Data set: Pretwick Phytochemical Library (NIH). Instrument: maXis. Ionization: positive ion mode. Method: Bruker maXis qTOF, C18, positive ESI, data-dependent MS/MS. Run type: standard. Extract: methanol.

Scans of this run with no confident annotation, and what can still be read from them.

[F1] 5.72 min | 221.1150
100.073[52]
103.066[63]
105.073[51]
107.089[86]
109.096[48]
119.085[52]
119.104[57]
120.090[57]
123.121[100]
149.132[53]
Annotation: Ion formula probably C11H18NaO3+. The call may need more than this one scan. Much of the strong signal is not assigned to this ion.

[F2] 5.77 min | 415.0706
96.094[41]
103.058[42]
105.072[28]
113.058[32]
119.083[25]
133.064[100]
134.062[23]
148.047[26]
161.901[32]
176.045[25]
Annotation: Ion formula probably C23H21Cl2OS+. A better scan would help confirm this. Confidence 0.69.
Peak assignments: 103.058 C5H11S+ | 105.072 C5H13S+ | 133.064 C9H9O+
Possible structures for C23H20Cl2OS [M+H]+ (probability): Cc1ccc(C(=O)CC(Sc2ccc(Cl)cc2)c2ccc(Cl)cc2)cc1C 25% | none of these 75%

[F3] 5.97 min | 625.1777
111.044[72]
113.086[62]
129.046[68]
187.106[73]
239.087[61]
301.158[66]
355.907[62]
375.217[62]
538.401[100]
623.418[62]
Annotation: Ion formula probably C28H33O16+. A better scan would help confirm this. Much of the strong signal is not assigned to this ion.

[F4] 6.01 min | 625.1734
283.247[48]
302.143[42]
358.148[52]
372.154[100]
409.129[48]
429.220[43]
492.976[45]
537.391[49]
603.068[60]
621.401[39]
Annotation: Ion formula probably C28H33O16+. A better scan would help confirm this. Much of the strong signal is not assigned to this ion.

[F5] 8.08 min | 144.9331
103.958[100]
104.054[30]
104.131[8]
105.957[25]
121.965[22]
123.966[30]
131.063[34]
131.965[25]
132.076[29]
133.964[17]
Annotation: Reads as inorganic or metal-containing ion. Confidence 0.80.

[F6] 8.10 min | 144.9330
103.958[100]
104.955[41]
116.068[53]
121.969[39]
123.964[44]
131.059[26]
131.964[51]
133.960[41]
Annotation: Reads as inorganic or metal-containing ion. Confidence 0.80.

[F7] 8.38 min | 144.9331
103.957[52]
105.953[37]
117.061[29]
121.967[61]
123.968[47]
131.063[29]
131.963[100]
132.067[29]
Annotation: Reads as inorganic or metal-containing ion. Confidence 0.80.

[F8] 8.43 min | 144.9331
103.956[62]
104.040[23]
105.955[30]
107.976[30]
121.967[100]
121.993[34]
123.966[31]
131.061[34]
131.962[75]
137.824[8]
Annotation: Reads as inorganic or metal-containing ion. Confidence 0.80.

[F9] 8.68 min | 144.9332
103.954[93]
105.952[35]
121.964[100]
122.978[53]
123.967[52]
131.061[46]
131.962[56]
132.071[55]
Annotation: Reads as inorganic or metal-containing ion. Confidence 0.80.

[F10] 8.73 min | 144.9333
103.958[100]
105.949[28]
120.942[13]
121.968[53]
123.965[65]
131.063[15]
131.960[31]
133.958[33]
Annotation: Reads as inorganic or metal-containing ion. Confidence 0.80.

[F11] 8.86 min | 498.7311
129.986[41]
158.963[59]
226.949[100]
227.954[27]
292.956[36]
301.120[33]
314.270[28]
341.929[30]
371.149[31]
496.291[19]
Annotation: Reads as inorganic or metal-containing ion. Confidence 0.65.

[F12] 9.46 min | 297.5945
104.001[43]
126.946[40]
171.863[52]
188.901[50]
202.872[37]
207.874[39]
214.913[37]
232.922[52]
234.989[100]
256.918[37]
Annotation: Reads as inorganic or metal-containing ion. Confidence 0.65.

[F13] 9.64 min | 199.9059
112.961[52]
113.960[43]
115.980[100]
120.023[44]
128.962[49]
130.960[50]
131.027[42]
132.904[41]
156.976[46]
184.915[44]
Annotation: Reads as inorganic or metal-containing ion. Confidence 0.65.

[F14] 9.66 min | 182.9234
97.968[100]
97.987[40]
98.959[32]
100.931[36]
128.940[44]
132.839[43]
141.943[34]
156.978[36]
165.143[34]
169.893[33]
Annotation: Reads as inorganic or metal-containing ion. Confidence 0.65.

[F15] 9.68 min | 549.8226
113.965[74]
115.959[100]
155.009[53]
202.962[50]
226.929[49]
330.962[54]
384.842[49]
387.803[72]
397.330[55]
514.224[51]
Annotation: Reads as inorganic or metal-containing ion. Confidence 0.65.
